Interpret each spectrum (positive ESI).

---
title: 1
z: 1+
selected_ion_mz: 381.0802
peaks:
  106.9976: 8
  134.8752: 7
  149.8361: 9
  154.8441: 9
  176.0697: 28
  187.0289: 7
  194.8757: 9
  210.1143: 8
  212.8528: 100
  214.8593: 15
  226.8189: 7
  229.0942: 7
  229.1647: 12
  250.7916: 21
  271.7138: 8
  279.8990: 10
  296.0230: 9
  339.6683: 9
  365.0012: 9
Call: Reads as inorganic or metal-containing ion. tR 2.0 min.

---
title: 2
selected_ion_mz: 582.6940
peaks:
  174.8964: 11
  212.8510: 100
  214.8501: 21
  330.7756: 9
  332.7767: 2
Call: Reads as inorganic or metal-containing ion. tR 2.2 min.

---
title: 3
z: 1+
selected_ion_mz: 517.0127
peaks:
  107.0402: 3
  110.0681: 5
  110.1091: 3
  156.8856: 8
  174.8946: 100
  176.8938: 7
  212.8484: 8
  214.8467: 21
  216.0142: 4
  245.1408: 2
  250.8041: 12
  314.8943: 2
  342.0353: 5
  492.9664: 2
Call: Reads as inorganic or metal-containing ion. tR 2.3 min.

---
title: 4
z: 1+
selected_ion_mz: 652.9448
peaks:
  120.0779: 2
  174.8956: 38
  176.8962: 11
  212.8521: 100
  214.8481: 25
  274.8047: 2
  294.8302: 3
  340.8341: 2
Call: Reads as inorganic or metal-containing ion. tR 2.4 min.

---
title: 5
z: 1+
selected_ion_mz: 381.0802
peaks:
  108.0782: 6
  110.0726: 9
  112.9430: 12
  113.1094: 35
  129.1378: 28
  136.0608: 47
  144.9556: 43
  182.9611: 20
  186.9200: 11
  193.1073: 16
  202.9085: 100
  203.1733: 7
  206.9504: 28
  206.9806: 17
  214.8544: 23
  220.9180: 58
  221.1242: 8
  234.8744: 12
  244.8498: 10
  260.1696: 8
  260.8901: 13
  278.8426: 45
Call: Reads as inorganic or metal-containing ion. tR 2.8 min.

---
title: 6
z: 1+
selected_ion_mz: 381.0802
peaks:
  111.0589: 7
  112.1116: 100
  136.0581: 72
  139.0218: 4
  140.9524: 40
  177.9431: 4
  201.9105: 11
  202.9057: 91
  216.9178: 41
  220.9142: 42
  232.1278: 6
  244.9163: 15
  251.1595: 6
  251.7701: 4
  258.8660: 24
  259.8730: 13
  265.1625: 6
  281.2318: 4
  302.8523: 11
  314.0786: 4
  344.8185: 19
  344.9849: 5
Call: Reads as inorganic or metal-containing ion. tR 3.0 min.

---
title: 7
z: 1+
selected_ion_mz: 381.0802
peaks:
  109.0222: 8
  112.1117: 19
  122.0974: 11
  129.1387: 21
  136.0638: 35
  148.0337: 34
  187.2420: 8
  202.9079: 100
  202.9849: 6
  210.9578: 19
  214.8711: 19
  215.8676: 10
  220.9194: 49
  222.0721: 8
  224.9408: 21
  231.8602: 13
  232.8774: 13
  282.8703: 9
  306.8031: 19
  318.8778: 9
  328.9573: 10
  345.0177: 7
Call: Reads as inorganic or metal-containing ion. tR 3.0 min.

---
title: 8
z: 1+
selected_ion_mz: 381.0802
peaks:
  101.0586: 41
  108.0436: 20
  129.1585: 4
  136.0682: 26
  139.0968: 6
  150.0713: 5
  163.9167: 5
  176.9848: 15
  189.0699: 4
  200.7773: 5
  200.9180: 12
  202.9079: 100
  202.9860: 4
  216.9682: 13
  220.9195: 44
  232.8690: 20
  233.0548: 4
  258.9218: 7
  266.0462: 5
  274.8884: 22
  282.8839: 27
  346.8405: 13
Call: Reads as inorganic or metal-containing ion. tR 3.3 min.

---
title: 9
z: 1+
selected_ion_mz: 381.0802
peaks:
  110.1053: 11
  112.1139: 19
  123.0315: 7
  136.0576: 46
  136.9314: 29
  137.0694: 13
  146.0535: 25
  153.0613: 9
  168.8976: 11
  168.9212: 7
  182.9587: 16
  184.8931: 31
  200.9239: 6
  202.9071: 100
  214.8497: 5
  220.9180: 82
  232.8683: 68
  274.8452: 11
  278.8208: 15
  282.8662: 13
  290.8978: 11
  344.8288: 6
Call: Reads as inorganic or metal-containing ion. tR 3.5 min.

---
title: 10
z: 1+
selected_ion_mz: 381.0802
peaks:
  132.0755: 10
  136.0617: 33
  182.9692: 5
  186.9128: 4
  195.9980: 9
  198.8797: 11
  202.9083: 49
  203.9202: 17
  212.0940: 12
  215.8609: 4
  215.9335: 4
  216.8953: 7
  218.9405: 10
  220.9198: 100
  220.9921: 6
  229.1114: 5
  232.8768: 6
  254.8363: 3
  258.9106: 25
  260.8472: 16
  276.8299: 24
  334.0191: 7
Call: Reads as inorganic or metal-containing ion. tR 3.9 min.

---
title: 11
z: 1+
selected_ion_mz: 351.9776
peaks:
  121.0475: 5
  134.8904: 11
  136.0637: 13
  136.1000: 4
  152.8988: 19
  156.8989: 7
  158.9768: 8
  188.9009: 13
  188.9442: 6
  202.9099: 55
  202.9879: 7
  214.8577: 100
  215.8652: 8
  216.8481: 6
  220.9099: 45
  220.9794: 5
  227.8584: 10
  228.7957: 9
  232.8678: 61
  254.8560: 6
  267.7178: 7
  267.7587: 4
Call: Reads as inorganic or metal-containing ion. tR 5.0 min.

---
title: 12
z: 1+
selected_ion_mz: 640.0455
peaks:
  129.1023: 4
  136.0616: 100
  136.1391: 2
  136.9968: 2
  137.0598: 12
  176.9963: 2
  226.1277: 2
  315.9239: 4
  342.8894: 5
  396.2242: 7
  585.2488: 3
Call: Tentative composition C15H25N5O17P3+. A better scan would help confirm this. tR 11.1 min.
Chance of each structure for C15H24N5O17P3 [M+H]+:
- ADP-ribose 1''-phosphate, Nc1ncnc2c1ncn2C1OC(COP(=O)(O)OP(=O)(O)OCC2OC(OP(=O)(O)O)C(O)C2O)C(O)C1O 7%
- ADP-ribose 2'-phosphate, Nc1ncnc2c1ncn2C1OC(COP(=O)(O)OP(=O)(O)OC2OC(CO)C(O)C2O)C(O)C1OP(=O)(O)O 3%
- other 90%

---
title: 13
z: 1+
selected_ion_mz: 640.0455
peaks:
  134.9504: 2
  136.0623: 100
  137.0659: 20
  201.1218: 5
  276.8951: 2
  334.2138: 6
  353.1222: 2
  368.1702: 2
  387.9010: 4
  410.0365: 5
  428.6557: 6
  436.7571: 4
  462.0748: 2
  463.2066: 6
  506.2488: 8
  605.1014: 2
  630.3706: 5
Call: Tentative composition C15H25N5O17P3+. Class: Purine nucleotides. tR 13.3 min.
Annotated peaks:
- 136.0623 C5H6N5+
Chance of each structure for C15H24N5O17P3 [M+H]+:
- ADP-ribose 1''-phosphate, Nc1ncnc2c1ncn2C1OC(COP(=O)(O)OP(=O)(O)OCC2OC(OP(=O)(O)O)C(O)C2O)C(O)C1O 13%
- ADP-ribose 2'-phosphate, Nc1ncnc2c1ncn2C1OC(COP(=O)(O)OP(=O)(O)OC2OC(CO)C(O)C2O)C(O)C1OP(=O)(O)O 7%
- Nc1ncnc2c1ncn2C1OC(COP(=O)(O)OP(=O)(O)OCC2OC(O)C(O)C2O)C(O)C1OP(=O)(O)O 5%
- Nc1ncnc2c1ncn2C1OC(COP(=O)(O)OP(=O)(O)OCC(O)C(O)C(O)C=O)C(O)C1OP(=O)(O)O 3%
- Nc1ncnc2c1ncn2C1(C2OC(CO)C(O)C2O)OC(COP(=O)(O)OP(=O)(O)OP(=O)(O)O)C(O)C1O 3%
- other 69%

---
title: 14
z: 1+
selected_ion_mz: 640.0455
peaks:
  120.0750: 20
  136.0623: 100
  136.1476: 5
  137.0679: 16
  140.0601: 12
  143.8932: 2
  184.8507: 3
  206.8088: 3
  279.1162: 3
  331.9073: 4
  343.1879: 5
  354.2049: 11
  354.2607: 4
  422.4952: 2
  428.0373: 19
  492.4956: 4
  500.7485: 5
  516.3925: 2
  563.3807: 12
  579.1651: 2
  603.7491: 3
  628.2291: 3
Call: Tentative composition C15H25N5O17P3+. Class: Purine nucleotides. tR 13.5 min.
Annotated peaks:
- 136.0623 C5H6N5+
Chance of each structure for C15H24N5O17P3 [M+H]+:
- ADP-ribose 2'-phosphate, Nc1ncnc2c1ncn2C1OC(COP(=O)(O)OP(=O)(O)OC2OC(CO)C(O)C2O)C(O)C1OP(=O)(O)O 15%
- ADP-ribose 1''-phosphate, Nc1ncnc2c1ncn2C1OC(COP(=O)(O)OP(=O)(O)OCC2OC(OP(=O)(O)O)C(O)C2O)C(O)C1O 8%
- Nc1ncnc2c1ncn2C1OC(COP(=O)(O)OP(=O)(O)OCC2OC(O)C(O)C2O)C(O)C1OP(=O)(O)O 7%
- Nc1ncnc2c1ncn2C1OC(COP(=O)(O)OP(=O)(O)OCC(O)C(O)C(O)C=O)C(O)C1OP(=O)(O)O 5%
- Nc1ncnc2c1ncn2C1(C2OC(CO)C(O)C2O)OC(COP(=O)(O)OP(=O)(O)OP(=O)(O)O)C(O)C1O 3%
- other 62%

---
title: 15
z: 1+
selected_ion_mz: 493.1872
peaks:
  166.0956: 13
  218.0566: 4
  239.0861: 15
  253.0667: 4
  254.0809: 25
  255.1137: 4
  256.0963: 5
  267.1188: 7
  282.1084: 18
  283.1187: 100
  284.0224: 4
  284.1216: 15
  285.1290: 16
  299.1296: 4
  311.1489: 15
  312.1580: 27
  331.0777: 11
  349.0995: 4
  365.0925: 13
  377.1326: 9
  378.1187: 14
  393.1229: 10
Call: Tentative composition C21H29N6O6S+. tR 13.5 min.
Annotated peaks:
- 254.0809 C7H16N3O5S+
- 311.1489 C14H21N3O5+•
- 331.0777 C19H13N3OS+•
- 365.0925 C15H17N4O5S+

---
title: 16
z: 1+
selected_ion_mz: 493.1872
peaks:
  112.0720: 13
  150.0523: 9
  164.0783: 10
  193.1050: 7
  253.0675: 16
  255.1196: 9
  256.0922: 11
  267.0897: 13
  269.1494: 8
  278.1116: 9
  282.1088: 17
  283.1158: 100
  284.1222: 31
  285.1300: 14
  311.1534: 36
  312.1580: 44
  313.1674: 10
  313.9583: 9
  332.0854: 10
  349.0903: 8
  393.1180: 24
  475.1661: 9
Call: Tentative composition C21H29N6O6S+. tR 13.7 min.
Annotated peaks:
- 150.0523 C3H8N3O4+
- 253.0675 C14H11N3S+•
- 282.1088 C12H16N3O5+
- 284.1222 C16H18N3S+
- 285.1300 C16H19N3S+•
- 349.0903 C13H13N6O6+

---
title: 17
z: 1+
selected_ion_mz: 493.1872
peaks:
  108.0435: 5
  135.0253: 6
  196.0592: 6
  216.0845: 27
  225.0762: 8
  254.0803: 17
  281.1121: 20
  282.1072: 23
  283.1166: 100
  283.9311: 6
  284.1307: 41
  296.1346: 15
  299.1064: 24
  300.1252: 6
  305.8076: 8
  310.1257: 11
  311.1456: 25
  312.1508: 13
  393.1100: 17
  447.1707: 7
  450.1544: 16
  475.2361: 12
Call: Tentative composition C21H29N6O6S+. tR 13.8 min.
Annotated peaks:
- 216.0845 C13H14NS+
- 225.0762 C11H13O5+
- 281.1121 C17H17N2S+
- 282.1072 C16H16N3S+
- 296.1346 C18H20N2S+•
- 300.1252 C18H14N5+
- 310.1257 C17H18N4S+•
- 311.1456 C18H21N3S+•
- 312.1508 C13H22N5O2S+
Chance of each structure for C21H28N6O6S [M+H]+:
- CCCc1nn(C)c2c(=O)[nH]c(-c3cc(S(=O)(=O)NCCNCC(=O)O)ccc3OCC)nc12 10%
- CCCc1nc(C)c2c(=O)[nH]c(-c3cc(S(=O)(=O)NCCNCC)ccc3OCC(=O)O)nn12 (in silico) 4%
- other 86%

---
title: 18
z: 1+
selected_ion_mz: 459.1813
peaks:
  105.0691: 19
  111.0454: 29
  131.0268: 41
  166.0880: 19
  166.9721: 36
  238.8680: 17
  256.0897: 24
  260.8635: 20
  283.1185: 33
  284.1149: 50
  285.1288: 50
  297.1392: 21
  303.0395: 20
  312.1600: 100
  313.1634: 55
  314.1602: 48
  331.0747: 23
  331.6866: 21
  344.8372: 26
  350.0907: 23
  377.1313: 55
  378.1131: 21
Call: Tentative composition C21H27N6O4S+. tR 14.7 min.
Annotated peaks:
- 111.0454 C6H7O2+
- 283.1185 C7H19N6O4S+
- 284.1149 C14H14N5O2+
- 297.1392 C13H21N4O2S+
- 331.0747 C14H13N5O3S+•
- 377.1313 C20H19N5OS+•
Chance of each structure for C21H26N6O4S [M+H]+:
- CCCc1nc(C)c2c(=O)[nH]c(-c3cc(S(=O)(=O)N4C=CNCC4)ccc3OCC)nn12 (in silico) 16%
- other 84%

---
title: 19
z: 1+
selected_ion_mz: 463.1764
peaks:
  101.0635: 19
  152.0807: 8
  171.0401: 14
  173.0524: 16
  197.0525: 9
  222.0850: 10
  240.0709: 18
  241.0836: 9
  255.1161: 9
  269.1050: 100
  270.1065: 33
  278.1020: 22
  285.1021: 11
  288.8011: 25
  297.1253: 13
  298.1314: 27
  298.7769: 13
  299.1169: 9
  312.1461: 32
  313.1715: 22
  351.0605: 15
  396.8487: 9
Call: Tentative composition C20H27N6O5S+. A better scan would help confirm this. tR 15.7 min.
Annotated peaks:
- 171.0401 C6H7N2O4+
- 222.0850 C5H12N5O5+
- 278.1020 C12H14N4O4+•
- 285.1021 C11H17N4O3S+
- 297.1253 C17H17N2O3+
- 298.1314 C15H16N5O2+
- 312.1461 C16H18N5O2+
Chance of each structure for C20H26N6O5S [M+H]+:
- CCCc1nc(C)c2c(=O)[nH]c(-c3cc(S(=O)(=O)N(C)CC(N)=O)ccc3OCC)nn12 8%
- CCCc1nc(C)c2c(=O)[nH]c(-c3cc(S(=O)(=O)NCCNC=O)ccc3OCC)nn12 (in silico) 7%
- other 85%

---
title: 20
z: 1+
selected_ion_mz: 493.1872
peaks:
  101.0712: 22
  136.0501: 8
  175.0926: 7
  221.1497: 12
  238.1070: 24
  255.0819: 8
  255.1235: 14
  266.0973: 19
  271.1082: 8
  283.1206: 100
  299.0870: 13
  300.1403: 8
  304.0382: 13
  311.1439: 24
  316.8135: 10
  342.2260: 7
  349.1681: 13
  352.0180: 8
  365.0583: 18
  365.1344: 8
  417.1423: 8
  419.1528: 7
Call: Likely formula C21H28N6O6S ([M+H]+, ion C21H29N6O6S+). Class: Benzene and substituted derivatives. A better scan would help confirm this. tR 19.8 min.
Annotated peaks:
- 101.0712 C4H9N2O+
- 221.1497 C9H21N2O4+
- 238.1070 C10H14N4O3+•
- 283.1206 C15H15N4O2+
- 304.0382 C11H8N6O3S+•
- 311.1439 C15H23N2O3S+

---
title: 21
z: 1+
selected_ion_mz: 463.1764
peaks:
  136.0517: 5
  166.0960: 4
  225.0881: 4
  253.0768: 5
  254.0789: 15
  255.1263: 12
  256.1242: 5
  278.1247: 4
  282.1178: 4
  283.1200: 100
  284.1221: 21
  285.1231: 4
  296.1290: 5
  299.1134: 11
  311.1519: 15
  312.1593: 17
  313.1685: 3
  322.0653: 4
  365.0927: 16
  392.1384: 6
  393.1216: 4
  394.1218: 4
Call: Tentative composition C20H27N6O5S+. A better scan would help confirm this. tR 20.8 min.
Annotated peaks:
- 136.0517 C6H6N3O+
- 225.0881 C10H13N2O4+
- 254.0789 C10H12N3O5+
- 256.1242 C10H18N5OS+
- 282.1178 C14H20NO3S+
- 299.1134 C7H19N6O5S+
- 311.1519 C17H19N4O2+
- 365.0927 C15H17N4O5S+ (loss of C5H10N2)
Chance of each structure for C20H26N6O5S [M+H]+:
- CCCc1nc(C)c2c(=O)[nH]c(-c3cc(S(=O)(=O)NCCNC=O)ccc3OCC)nn12 (in silico) 11%
- other 89%

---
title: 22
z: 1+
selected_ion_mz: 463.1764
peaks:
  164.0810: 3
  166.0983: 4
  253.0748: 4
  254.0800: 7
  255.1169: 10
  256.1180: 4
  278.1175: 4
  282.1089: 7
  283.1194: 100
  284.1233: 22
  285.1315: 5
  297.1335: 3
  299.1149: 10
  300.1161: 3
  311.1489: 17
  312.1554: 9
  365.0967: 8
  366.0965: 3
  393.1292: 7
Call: Tentative composition C20H27N6O5S+. A better scan would help confirm this. tR 20.9 min.
Annotated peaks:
- 255.1169 C12H19N2O2S+
- 278.1175 C10H20N3O4S+
- 282.1089 C12H16N3O5+
- 311.1489 C14H21N3O5+•
Chance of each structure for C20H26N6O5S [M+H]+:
- CCCc1nc(C)c2c(=O)[nH]c(-c3cc(S(=O)(=O)NCCNC=O)ccc3OCC)nn12 (in silico) 11%
- other 89%

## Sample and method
Listed for the study as a whole: mouse, rat, dog, Homo sapiens
Instrument: 6530 QTOF
Sample metadata: material: liver microsomes; time: 4 hours
Data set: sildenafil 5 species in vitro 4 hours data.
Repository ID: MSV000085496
